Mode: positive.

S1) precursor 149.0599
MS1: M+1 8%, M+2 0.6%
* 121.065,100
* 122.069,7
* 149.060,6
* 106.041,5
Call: Losses from the precursor: CO to 121.065. Tentative composition C9H9O2+. RT 3.2 min. Energy setting: 15.

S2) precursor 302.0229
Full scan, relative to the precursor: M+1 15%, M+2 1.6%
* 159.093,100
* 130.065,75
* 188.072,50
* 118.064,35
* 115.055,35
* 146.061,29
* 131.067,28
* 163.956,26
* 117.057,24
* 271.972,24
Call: By mass alone: 115.055 C9H7+. RT 3.2 min. Energy setting: 15.

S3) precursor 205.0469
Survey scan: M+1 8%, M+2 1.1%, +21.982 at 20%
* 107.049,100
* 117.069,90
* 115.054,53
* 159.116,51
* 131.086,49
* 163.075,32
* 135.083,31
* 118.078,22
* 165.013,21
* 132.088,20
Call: Tentative composition C9H10NaO4+. Some main peaks are unassigned, so the spectrum may be mixed. RT 3.6 min. Energy setting: 15.

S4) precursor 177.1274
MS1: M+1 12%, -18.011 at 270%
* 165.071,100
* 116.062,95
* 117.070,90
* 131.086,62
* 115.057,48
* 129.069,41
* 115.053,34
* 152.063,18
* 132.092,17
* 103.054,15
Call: Losses from the precursor: C2H6O to 131.086. Tentative composition C12H17O+. RT 4.0 min. Energy setting: 15.

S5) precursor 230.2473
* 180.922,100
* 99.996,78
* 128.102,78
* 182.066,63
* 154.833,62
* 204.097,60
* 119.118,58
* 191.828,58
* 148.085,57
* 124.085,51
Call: Tentative composition C14H32NO+. Some main peaks are unassigned, so the spectrum may be mixed. The spectrum may be mixed. RT 11.6 min. Energy setting: 15.

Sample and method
Mass spectrometer: Waters SYNAPT G2-S
